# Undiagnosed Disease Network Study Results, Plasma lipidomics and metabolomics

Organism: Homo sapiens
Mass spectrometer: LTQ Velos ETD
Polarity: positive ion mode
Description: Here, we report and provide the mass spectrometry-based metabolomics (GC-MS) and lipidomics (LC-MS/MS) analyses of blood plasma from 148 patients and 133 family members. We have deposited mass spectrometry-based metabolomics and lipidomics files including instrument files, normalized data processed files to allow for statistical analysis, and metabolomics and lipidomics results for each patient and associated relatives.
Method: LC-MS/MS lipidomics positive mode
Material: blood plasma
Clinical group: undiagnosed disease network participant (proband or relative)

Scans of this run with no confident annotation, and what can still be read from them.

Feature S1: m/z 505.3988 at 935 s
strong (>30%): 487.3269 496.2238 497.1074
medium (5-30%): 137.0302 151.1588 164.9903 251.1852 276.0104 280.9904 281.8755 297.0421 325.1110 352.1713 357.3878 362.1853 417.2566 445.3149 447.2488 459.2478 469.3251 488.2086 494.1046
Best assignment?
Ion formula probably C30H53N2O4+. This scan alone may not settle the call. Much of the strong signal is not assigned to this ion.

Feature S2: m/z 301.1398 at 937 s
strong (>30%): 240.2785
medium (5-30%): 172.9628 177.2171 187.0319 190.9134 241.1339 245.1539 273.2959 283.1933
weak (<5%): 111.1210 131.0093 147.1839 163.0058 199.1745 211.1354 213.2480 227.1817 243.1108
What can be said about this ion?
Ion formula probably C16H22NaO4+. This scan alone may not settle the call. Much of the strong signal is not assigned to this ion.

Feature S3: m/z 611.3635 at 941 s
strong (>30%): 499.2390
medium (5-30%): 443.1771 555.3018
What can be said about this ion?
Ion formula probably C40H52O3P+. Class: Benzene and substituted derivatives. Confidence 0.66.
Structure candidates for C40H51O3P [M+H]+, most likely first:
CC(C)(C)c1ccc(OP(Oc2ccc(-c3ccccc3)cc2)Oc2ccc(C(C)(C)C)cc2C(C)(C)C)c(C(C)(C)C)c1 (in silico), p=0.10
other, p=0.90
Peak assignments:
443.1771 C28H28O3P+ (C12H24 lost)
499.2390 C32H36O3P+ (C8H16 lost)
555.3018 C36H44O3P+ (C4H8 lost)

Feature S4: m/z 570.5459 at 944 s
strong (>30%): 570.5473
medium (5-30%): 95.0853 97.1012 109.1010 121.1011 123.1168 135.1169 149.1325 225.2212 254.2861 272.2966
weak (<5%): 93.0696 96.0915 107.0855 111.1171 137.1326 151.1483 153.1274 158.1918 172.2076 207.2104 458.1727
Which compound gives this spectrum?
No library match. Formula: undetermined. By mass alone: 153.1274 C10H17O+, 151.1483 C11H19+, 149.1325 C11H17+, 137.1326 C10H17+, 135.1169 C10H15+, 123.1168 C9H15+, 121.1011 C9H13+, 111.1171 C8H15+, 109.1010 C8H13+, 107.0855 C8H11+, 97.1012 C7H13+, 95.0853 C7H11+, 93.0696 C7H9+.

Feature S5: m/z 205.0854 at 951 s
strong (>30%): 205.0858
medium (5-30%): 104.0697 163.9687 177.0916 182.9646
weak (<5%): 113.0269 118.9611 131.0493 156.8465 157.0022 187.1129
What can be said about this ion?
Composition C12H13O3+; not identified further. Possibly formed in the source.

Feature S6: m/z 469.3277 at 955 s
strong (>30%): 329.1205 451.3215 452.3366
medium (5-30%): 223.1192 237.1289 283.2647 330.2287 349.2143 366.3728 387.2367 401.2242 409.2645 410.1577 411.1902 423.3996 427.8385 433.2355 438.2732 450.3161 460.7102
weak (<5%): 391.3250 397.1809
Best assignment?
Ion formula probably C28H46NaO4+. This ion alone may not settle the call.

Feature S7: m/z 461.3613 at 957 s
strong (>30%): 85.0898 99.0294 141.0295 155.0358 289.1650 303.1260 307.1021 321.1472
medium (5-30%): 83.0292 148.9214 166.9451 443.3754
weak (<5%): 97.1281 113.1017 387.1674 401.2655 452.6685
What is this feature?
Composition C29H49O4+; not identified further. This scan alone may not settle the call. Much of the strong signal is not assigned to this ion.

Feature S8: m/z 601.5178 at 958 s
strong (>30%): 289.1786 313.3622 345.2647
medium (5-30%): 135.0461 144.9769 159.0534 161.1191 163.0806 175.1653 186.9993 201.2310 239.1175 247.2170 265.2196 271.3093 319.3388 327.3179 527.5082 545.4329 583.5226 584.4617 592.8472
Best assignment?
Ion formula probably C39H69O4+. This scan alone may not settle the call. Much of the strong signal is not assigned to this ion.

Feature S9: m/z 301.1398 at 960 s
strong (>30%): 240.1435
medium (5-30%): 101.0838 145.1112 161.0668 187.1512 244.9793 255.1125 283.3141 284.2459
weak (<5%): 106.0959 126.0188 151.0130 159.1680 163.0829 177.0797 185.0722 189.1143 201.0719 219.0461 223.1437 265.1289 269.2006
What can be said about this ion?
Composition C16H22NaO4+; not identified further. This ion alone may not settle the call. Much of the strong signal is not assigned to this ion.

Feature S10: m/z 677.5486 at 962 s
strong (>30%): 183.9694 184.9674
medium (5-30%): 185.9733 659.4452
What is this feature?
Reads as inorganic or metal-containing ion. Confidence 0.80.

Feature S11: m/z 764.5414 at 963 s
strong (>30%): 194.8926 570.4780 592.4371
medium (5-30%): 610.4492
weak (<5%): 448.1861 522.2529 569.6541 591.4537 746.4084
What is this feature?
Ion formula probably C40H79NO10P+. This scan alone may not settle the call.

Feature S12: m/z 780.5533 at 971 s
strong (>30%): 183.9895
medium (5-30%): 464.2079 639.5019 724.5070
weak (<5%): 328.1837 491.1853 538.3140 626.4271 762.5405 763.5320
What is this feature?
Composition C44H79NO8P+; not identified further. This scan alone may not settle the call.

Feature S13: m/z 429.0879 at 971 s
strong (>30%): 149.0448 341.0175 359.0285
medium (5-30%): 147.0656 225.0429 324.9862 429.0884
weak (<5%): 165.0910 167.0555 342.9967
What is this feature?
Reads as siloxane background ion. Confidence 0.95.

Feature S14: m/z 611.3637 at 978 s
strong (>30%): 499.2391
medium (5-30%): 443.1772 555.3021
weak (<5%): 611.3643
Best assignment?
Ion formula probably C40H52O3P+. Class: Benzene and substituted derivatives. Confidence 0.66.
Structure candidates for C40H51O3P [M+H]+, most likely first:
CC(C)(C)c1ccc(OP(Oc2ccc(-c3ccccc3)cc2)Oc2ccc(C(C)(C)C)cc2C(C)(C)C)c(C(C)(C)C)c1 (in silico), p=0.10
other, p=0.90
Peak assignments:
443.1772 C28H28O3P+ (C12H24 lost)
499.2391 C32H36O3P+ (C8H16 lost)
555.3021 C36H44O3P+ (C4H8 lost)
611.3643 precursor

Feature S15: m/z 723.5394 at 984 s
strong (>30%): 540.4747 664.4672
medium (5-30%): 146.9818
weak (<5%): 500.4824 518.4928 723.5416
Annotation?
A weak lead: SM 34:2;O2, C39H77N2O6P, [M+Na]+. Confidence 0.55.
Peak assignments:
146.9818 C2H5NaO4P+
540.4747 C34H63NNaO2+ (C5H14NO4P lost)
664.4672 C36H68NNaO6P+ (C3H9N lost)
723.5416 precursor

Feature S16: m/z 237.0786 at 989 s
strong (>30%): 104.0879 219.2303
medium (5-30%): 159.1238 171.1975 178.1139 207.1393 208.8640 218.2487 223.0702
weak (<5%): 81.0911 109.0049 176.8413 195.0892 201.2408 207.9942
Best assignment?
Ion formula probably C12H14ClN2O+. This scan alone may not settle the call. Much of the strong signal is not assigned to this ion.

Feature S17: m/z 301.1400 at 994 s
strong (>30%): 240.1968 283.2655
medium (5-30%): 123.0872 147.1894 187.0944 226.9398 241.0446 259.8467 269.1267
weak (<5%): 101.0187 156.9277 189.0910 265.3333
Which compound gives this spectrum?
Ion formula probably C16H22NaO4+. This scan alone may not settle the call. Much of the strong signal is not assigned to this ion.

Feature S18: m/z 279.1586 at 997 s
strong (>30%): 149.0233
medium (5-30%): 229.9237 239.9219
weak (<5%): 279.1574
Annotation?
C16H23O4+; most likely C16H22O4 as [M+H]+. No structure assigned. Confidence 0.92.
Structure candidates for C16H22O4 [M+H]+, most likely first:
Dibutyl phthalate, CCCCOC(=O)c1ccccc1C(=O)OCCCC, p=0.30
Diisobutyl phthalate, CC(C)COC(=O)c1ccccc1C(=O)OCC(C)C, p=0.08
MEHP, CCCCC(CC)COC(=O)c1ccccc1C(=O)O, p=0.05
Octyl hydrogen phthalate, CCCCCCCCOC(=O)c1ccccc1C(=O)O, p=0.05
other, p=0.52
Peak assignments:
149.0233 C8H5O3+ (C8H18O lost)
279.1574 precursor

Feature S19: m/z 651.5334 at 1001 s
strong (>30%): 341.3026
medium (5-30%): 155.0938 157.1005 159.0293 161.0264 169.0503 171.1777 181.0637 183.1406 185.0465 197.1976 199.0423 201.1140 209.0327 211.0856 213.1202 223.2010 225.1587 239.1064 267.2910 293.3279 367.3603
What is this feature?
Composition C43H71O4+; not identified further. This scan alone may not settle the call.

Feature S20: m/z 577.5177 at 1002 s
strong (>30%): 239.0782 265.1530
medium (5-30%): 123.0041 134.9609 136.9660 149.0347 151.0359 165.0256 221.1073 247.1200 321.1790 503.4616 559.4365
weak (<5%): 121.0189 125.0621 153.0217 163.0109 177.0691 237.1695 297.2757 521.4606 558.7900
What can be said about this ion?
Composition C37H69O4+; not identified further. This scan alone may not settle the call. Much of the strong signal is not assigned to this ion.

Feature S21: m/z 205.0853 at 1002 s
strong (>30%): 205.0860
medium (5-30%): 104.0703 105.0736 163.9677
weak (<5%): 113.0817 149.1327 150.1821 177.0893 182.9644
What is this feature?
Ion formula probably C12H13O3+. This scan alone may not settle the call.

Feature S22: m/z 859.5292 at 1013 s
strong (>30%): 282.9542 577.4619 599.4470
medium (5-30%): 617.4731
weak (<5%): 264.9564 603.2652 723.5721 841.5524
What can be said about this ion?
Ion formula probably C43H81NaO13P+. This scan alone may not settle the call.
